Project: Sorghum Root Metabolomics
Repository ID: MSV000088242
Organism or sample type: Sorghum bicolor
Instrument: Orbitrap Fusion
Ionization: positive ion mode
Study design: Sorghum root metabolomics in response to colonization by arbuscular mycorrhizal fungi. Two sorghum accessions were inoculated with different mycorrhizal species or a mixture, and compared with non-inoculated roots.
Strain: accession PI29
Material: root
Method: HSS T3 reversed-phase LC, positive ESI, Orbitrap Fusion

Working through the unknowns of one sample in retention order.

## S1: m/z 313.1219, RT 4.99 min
strong (>30%): 136.0753 [C8H10NO+]
medium (5-30%): 91.0537 [C7H7+] 104.0525 [C4H10NS+] 119.0485 [C8H7O+]
weak (<5%): 133.0314 139.8775 224.0146
Assignment: Likely Tyr-Met, CSCCC(NC(=O)C(N)Cc1ccc(O)cc1)C(=O)O or a close isomer (C14H20N2O4S, [M+H]+). Likely class: Carboxylic acids and derivatives. Confidence 0.71.
Ranked candidates for C14H20N2O4S [M+H]+: Tyr-Met, CSCCC(NC(=O)C(N)Cc1ccc(O)cc1)C(=O)O 71%; Methionyl-tyrosine, CSCCC(N)C(=O)NC(Cc1ccc(O)cc1)C(=O)O 4%; other 25%

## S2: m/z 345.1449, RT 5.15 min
strong (>30%): 136.0753 [C8H10NO+] 302.1247 [C16H18N2O4+•]
medium (5-30%): 91.0540 [C7H7+] 119.0487 [C8H7O+] 132.0444 [C8H6NO+] 165.0544 [C9H9O3+] 259.1186 [C15H17NO3+•] 284.1145 [C16H16N2O3+•] 299.0916
weak (<5%): 162.0546 182.0824 216.1153 232.1082 242.0931 327.1192
Assignment: [M+H]+ of C18H20N2O5; a weak lead is Tyr-Tyr, NC(Cc1ccc(O)cc1)C(=O)NC(Cc1ccc(O)cc1)C(=O)O or something close to it. Likely class: Carboxylic acids and derivatives. Confidence 0.55.
Ranked candidates for C18H20N2O5 [M+H]+: Tyr-Tyr, NC(Cc1ccc(O)cc1)C(=O)NC(Cc1ccc(O)cc1)C(=O)O 55%; NC(Cc1ccc(OC(=O)C(N)Cc2ccc(O)cc2)cc1)C(=O)O 4%; NC(Cc1ccc(O)cc1)C(=O)OC(=O)C(N)Cc1ccc(O)cc1 4%; other 37%

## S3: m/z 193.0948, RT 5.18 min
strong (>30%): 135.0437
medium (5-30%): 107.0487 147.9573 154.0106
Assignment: Composition C8H14N2NaO2+; not identified further. Another ion of the same compound would help confirm this. Much of the strong signal is not assigned to this ion.

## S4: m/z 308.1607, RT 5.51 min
strong (>30%): 120.0804 [C8H10N+] 173.5021
medium (5-30%): 85.6737 100.9341 143.2945 173.5205 250.2636
Assignment: Ion formula probably C15H22N3O4+. Confidence 0.59.
Ranked candidates for C15H21N3O4 [M+H]+: Phe-Ala-Ala, CC(NC(=O)C(C)NC(=O)C(N)Cc1ccccc1)C(=O)O 12%; H-Ala-Phe-Ala-OH, CC(N)C(=O)NC(Cc1ccccc1)C(=O)NC(C)C(=O)O 4%; other 84%

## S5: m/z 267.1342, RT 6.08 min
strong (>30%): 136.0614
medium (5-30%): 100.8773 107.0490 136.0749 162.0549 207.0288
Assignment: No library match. No confident formula. Low-mass fragments fit 136.0749 C8H10NO+, 136.0614 C5H6N5+, 107.0490 C7H7O+. Possible markers: 136.0749 (tyrosine immonium), 136.0614 (protonated adenine).

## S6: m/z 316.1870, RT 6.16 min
strong (>30%): 86.0960 [C5H12N+] 116.0701 [C5H10NO2+] 173.1281 [C8H17N2O2+]
medium (5-30%): 87.7058 173.5135
weak (<5%): 152.3541
Assignment: [M+H]+ of C14H25N3O5; a weak lead is Ser-Leu-Pro, CC(C)CC(NC(=O)C(N)CO)C(=O)N1CCCC1C(=O)O or something close to it. Confidence 0.51.
Ranked candidates for C14H25N3O5 [M+H]+: Ser-Leu-Pro, CC(C)CC(NC(=O)C(N)CO)C(=O)N1CCCC1C(=O)O 35%; Ser-Ile-Pro, CCC(C)C(NC(=O)C(N)CO)C(=O)N1CCCC1C(=O)O 24%; Leu-Ser-Pro, CC(C)CC(N)C(=O)NC(CO)C(=O)N1CCCC1C(=O)O 14%; Ile-Ser-Pro, CCC(C)C(N)C(=O)NC(CO)C(=O)N1CCCC1C(=O)O 5%; other 22%

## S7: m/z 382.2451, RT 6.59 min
strong (>30%): 110.0708 [C5H8N3+] 178.1334 [C10H16N3+] 223.1552 [C11H19N4O+]
medium (5-30%): 86.0961 [C5H12N+] 138.0662 [C6H8N3O+] 206.1287 [C11H16N3O+] 251.1502 [C12H19N4O2+]
weak (<5%): 97.8862 144.0076 165.9465 173.1283 191.8080 346.2597
Assignment: [M+H]+ of C18H31N5O4; a weak lead is CCC(C)C(NC(=O)C(NC(=O)C(N)Cc1cnc[nH]1)C(C)CC)C(=O)O or something close to it. Likely class: Polypeptides. Confidence 0.52.
Ranked candidates for C18H31N5O4 [M+H]+: CC(C)CC(NC(=O)C(CC(C)C)NC(=O)C(N)Cc1cnc[nH]1)C(=O)O 16%; CCC(C)C(NC(=O)C(CC(C)C)NC(=O)C(N)Cc1cnc[nH]1)C(=O)O 8%; CCC(C)C(NC(=O)C(NC(=O)C(N)Cc1cnc[nH]1)C(C)CC)C(=O)O 8%; CCC(C)C(NC(=O)C(N)Cc1cnc[nH]1)C(=O)NC(CC(C)C)C(=O)O 6%; other 62%

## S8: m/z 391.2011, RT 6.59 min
strong (>30%): 129.0656 [C5H9N2O2+] 196.1442 [C10H18N3O+] 197.1283 [C10H17N2O2+]
medium (5-30%): 83.0597 [C4H7N2+] 84.0443 [C4H6NO+] 86.0960 [C5H12N+] 104.0522 [C4H10NS+] 125.0863 133.0314 [C5H9O2S+] 150.0578 [C5H12NO2S+] 169.1336 [C9H17N2O+] 196.1236 214.1546 [C10H20N3O2+]
Assignment: [M+H]+ of C16H30N4O5S; a weak lead is Gln-Leu-Met, CSCCC(NC(=O)C(CC(C)C)NC(=O)C(N)CCC(N)=O)C(=O)O or something close to it. Likely class: Polypeptides. Confidence 0.52.
Ranked candidates for C16H30N4O5S [M+H]+: Gln-Leu-Met, CSCCC(NC(=O)C(CC(C)C)NC(=O)C(N)CCC(N)=O)C(=O)O 17%; Gln-Ile-Met, CCC(C)C(NC(=O)C(N)CCC(N)=O)C(=O)NC(CCSC)C(=O)O 14%; other 69%

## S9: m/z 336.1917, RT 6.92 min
strong (>30%): 86.0960 [C5H12N+] 120.0803 [C8H10N+] 173.5078
medium (5-30%): 107.5120 135.3393 243.5357 308.3943 326.7580
Assignment: Likely formula C17H25N3O4 ([M+H]+, ion C17H26N3O4+). Confidence 0.71.
Ranked candidates for C17H25N3O4 [M+H]+: Leu-Gly-Phe, CC(C)CC(N)C(=O)NCC(=O)NC(Cc1ccccc1)C(=O)O 26%; Gly-Leu-Phe, CC(C)CC(NC(=O)CN)C(=O)NC(Cc1ccccc1)C(=O)O 12%; Leu-Phe-Gly, CC(C)CC(N)C(=O)NC(Cc1ccccc1)C(=O)NCC(=O)O 6%; Phe-Gly-Leu, CC(C)CC(NC(=O)CNC(=O)C(N)Cc1ccccc1)C(=O)O 4%; Ile-Phe-Gly, CCC(C)C(N)C(=O)NC(Cc1ccccc1)C(=O)NCC(=O)O 4%; other 48%

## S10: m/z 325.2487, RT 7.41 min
strong (>30%): 84.0804 [C5H10N+] 191.0812
medium (5-30%): 127.1224 [C7H15N2+] 238.1809 308.2207 [C18H30NO3+]
weak (<5%): 261.0287 303.0516
Assignment: Likely formula C18H32N2O3 ([M+H]+, ion C18H33N2O3+). Confidence 0.78.

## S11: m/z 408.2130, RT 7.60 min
strong (>30%): 86.0960 [C5H12N+] 120.0803 [C8H10N+]
medium (5-30%): 148.0606 [C5H10NO4+] 233.1643 [C14H21N2O+] 261.1432 [C11H21N2O5+]
weak (<5%): 159.1933 171.1770
Assignment: Likely formula C20H29N3O6 ([M+H]+, ion C20H30N3O6+). Likely class: Polypeptides. Confidence 0.97.
Ranked candidates for C20H29N3O6 [M+H]+: Leu-Phe-Glu, CC(C)CC(N)C(=O)NC(Cc1ccccc1)C(=O)NC(CCC(=O)O)C(=O)O 28%; Ile-Phe-Glu, CCC(C)C(N)C(=O)NC(Cc1ccccc1)C(=O)NC(CCC(=O)O)C(=O)O 17%; other 55%

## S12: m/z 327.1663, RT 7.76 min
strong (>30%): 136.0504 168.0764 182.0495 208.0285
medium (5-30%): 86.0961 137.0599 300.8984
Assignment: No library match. No confident formula. Low-mass fragments fit 168.0764 C7H10N3O2+, 86.0961 C5H12N+.

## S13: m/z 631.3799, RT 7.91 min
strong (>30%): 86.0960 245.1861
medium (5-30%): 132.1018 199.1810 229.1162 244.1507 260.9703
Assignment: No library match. No confident formula. Low-mass fragments fit 132.1018 C6H14NO2+, 86.0960 C5H12N+. Possible markers: 86.0960 (leucine or isoleucine immonium).

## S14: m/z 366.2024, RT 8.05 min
strong (>30%): 136.0754 [C8H10NO+]
medium (5-30%): 207.1128 [C11H15N2O2+]
weak (<5%): 86.0963 120.0804
Assignment: [M+H]+ of C18H27N3O5; a weak lead is Ala-Tyr-Leu, CC(C)CC(NC(=O)C(Cc1ccc(O)cc1)NC(=O)C(C)N)C(=O)O or something close to it. Confidence 0.51.
Ranked candidates for C18H27N3O5 [M+H]+: Tyr-Ala-Leu, CC(C)CC(NC(=O)C(C)NC(=O)C(N)Cc1ccc(O)cc1)C(=O)O 30%; Ala-Tyr-Ile, CCC(C)C(NC(=O)C(Cc1ccc(O)cc1)NC(=O)C(C)N)C(=O)O 11%; Ala-Tyr-Leu, CC(C)CC(NC(=O)C(Cc1ccc(O)cc1)NC(=O)C(C)N)C(=O)O 7%; Ile-Tyr-Ala, CCC(C)C(N)C(=O)NC(Cc1ccc(O)cc1)C(=O)NC(C)C(=O)O 5%; Tyr-Leu-Ala, CC(C)CC(NC(=O)C(N)Cc1ccc(O)cc1)C(=O)NC(C)C(=O)O 5%; other 42%

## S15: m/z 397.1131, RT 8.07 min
strong (>30%): 131.0488 [C9H7O+] 149.0593 [C9H9O2+]
medium (5-30%): 81.0332 [C5H5O+] 85.0282 [C4H5O2+] 86.0960 87.0072 [C3H3O3+] 97.0278 [C5H5O2+] 103.0538 [C8H7+] 105.0179 [C3H5O4+] 109.0282 [C6H5O2+] 110.0711 120.0799 127.0387 [C6H7O3+] 129.0186 [C5H5O4+] 159.0290 [C6H7O5+] 161.0586 [C10H9O2+] 172.8140 201.1234
weak (<5%): 106.1018
Assignment: Likely formula C18H20O10 ([M+H]+, ion C18H21O10+). Confidence 0.74.
Ranked candidates for C18H20O10 [M+H]+: O=C(O)CC(=O)OCC1OC(OC(=O)C=Cc2ccccc2)C(O)C(O)C1O (in silico) 17%; other 83%

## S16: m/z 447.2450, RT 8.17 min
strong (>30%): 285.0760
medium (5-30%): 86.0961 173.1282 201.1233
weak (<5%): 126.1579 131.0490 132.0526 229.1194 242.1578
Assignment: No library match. No confident formula. Low-mass fragments fit 173.1282 C8H17N2O2+, 86.0961 C5H12N+.
